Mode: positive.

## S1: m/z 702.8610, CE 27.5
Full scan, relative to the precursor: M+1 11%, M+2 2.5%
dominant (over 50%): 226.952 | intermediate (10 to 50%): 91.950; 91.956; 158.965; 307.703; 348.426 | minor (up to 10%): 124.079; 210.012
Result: Probably not a sample metabolite as such: salt cluster ion, C10H10O20Na11+. Elutes at 36.8 min.

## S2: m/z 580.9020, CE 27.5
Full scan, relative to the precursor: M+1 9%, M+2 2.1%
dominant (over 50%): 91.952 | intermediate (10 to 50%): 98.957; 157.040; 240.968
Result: Reads as inorganic or metal-containing ion. Elutes at 36.8 min.

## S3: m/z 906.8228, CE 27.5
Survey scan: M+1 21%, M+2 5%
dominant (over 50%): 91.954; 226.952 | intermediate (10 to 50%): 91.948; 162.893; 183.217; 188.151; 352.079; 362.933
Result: Probably not a sample metabolite as such: salt cluster ion, C13H13O26Na14+. This scan alone may not settle the call. Elutes at 36.8 min.

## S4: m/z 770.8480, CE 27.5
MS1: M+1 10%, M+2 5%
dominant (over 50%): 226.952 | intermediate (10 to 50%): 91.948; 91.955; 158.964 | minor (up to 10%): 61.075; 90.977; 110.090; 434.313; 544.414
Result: Probably not a sample metabolite as such: salt cluster ion, C11H7O18F6Na10+. Elutes at 36.8 min.

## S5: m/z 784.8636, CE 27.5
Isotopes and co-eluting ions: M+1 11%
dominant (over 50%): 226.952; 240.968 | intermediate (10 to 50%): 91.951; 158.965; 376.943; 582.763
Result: Probably not a sample metabolite as such: salt cluster ion, C12H13O22Na12+. Elutes at 36.8 min.

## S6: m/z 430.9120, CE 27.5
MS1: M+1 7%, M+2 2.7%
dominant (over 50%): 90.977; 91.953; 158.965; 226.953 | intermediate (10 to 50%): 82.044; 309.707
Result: Reads as inorganic or metal-containing ion. Elutes at 36.8 min.

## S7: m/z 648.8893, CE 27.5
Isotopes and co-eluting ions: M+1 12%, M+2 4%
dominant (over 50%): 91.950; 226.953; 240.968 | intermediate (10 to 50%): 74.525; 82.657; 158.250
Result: Probably not a sample metabolite as such: salt cluster ion, C10H11O18Na10+. Elutes at 36.8 min.

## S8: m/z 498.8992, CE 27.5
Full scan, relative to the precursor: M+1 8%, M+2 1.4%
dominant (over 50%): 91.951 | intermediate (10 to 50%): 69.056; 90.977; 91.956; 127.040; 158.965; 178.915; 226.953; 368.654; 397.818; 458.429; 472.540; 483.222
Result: Reads as inorganic or metal-containing ion. Elutes at 36.8 min.

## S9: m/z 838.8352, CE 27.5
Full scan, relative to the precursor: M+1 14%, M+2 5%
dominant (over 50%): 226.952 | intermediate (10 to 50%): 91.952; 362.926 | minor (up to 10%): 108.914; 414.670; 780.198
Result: Probably not a sample metabolite as such: salt cluster ion, C12H12O24Na13+. Elutes at 36.8 min.

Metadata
Species: Mus musculus
Mass spectrometer: Thermo Q Exactive Orbitrap
Study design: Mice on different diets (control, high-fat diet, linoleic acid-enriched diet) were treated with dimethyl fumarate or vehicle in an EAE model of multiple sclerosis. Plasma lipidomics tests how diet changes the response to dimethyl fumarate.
Medium: control diet
Treatment: vehicle
Material: blood plasma
Run details: sample source: Plasma
Study: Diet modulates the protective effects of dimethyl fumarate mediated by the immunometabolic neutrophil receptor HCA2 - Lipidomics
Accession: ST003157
